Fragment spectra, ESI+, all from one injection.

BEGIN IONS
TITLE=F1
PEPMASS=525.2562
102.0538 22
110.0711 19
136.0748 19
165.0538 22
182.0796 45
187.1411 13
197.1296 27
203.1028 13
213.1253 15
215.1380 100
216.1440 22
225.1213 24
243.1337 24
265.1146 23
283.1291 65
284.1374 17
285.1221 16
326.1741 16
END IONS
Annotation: Small ions: 102.0538 C4H8NO2+. Formula: undetermined. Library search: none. Retention time: 3.2 min.

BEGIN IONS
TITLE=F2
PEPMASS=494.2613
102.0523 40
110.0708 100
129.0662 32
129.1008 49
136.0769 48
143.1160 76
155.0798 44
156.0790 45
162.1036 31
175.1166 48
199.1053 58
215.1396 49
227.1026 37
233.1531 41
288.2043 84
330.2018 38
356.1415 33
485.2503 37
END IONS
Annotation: Formula: undetermined. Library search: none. Retention time: 3.3 min.

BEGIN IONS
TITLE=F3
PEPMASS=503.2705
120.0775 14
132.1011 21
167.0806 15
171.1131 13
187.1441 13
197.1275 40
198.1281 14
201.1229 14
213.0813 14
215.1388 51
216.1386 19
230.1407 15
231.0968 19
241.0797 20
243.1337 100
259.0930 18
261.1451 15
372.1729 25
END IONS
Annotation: Tentative composition C22H39N4O9+. (p = 0.69). Retention time: 3.3 min.
Assigned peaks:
  132.1011 C6H14NO2+
  167.0806 C8H11N2O2+
  187.1441 C9H19N2O2+
  197.1275 C10H17N2O2+
  201.1229 C9H17N2O3+
  213.0813 C4H13N4O6+
  215.1388 C10H19N2O3+
  230.1407 C14H18N2O+•
  231.0968 C9H15N2O5+
  241.0797 C10H13N2O5+
  243.1337 C11H19N2O4+
  259.0930 C13H13N3O3+•
  261.1451 C14H19N3O2+•
  372.1729 C16H26N3O7+
Candidates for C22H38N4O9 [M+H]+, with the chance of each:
  CC(C)CC(N)C(=O)NC(CCC(=O)O)C(=O)NC(CCC(=O)O)C(=O)NC(CC(C)C)C(=O)O (0.15)
  something else (0.85)

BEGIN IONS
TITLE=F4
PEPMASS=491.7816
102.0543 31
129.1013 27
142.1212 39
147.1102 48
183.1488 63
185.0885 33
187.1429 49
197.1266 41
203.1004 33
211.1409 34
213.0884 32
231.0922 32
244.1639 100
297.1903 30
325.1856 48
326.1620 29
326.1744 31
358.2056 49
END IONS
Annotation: Small ions: 102.0543 C4H8NO2+. Formula: undetermined. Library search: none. Retention time: 3.1 min.

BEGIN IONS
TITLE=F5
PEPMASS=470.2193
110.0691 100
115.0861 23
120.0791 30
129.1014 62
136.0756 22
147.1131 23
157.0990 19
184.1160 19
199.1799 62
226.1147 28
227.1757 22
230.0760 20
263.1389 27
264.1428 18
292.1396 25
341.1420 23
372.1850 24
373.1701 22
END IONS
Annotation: Small ions: 136.0756 C8H10NO+, 115.0861 C5H11N2O+. Often a marker: 136.0756 (tyrosine immonium); isomers are possible. Formula: undetermined. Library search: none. Retention time: 3.3 min.

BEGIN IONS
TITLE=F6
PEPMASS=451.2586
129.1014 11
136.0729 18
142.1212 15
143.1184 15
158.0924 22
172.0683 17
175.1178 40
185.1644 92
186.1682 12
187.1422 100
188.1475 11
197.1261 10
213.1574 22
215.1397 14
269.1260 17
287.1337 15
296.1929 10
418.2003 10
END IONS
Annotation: Formula: undetermined. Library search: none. Retention time: 3.1 min.

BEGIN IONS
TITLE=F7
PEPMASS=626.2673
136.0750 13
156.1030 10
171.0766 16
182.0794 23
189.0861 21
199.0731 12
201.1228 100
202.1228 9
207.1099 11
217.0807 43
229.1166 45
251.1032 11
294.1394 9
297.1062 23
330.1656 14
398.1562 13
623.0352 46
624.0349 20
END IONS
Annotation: Tentatively CC(C)CC(NC(=O)C(N)CC(=O)O)C(=O)NC(C(=O)NC(CC(=O)O)C(=O)NC(Cc1ccc(O)cc1)C(=O)O)C(C)O or a related isomer (C27H39N5O12, [M+H]+). (p = 0.54). Retention time: 3.3 min.
Assigned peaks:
  136.0750 C8H10NO+
  171.0766 C7H11N2O3+
  182.0794 C9H12NO3+
  189.0861 C7H13N2O4+
  201.1228 C9H17N2O3+
  202.1228 C13H16NO+
  217.0807 C8H13N2O5+
  229.1166 C10H17N2O4+
  251.1032 C15H13N3O+•
  294.1394 C9H20N5O6+
  297.1062 C13H17N2O6+
Candidates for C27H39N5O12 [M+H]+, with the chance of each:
  CC(C)CC(NC(=O)C(N)CC(=O)O)C(=O)NC(C(=O)NC(CC(=O)O)C(=O)NC(Cc1ccc(O)cc1)C(=O)O)C(C)O (0.54)
  something else (0.46)

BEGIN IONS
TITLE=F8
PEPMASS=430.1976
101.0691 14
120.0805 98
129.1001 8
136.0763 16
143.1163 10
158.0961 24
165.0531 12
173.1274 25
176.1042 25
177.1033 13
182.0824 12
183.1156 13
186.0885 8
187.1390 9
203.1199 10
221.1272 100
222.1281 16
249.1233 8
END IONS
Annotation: Small ions: 158.0961 C11H12N+, 120.0805 C8H10N+. Often a marker: 120.0805 (phenylalanine immonium); isomers are possible. Formula: undetermined. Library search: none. Retention time: 3.2 min.

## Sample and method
Organisms in the study include: Homo sapiens, Rattus norvegicus
Mass spectrometer: maXis
Preparation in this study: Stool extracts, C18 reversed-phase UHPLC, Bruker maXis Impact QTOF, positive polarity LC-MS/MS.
Material: stool
Method: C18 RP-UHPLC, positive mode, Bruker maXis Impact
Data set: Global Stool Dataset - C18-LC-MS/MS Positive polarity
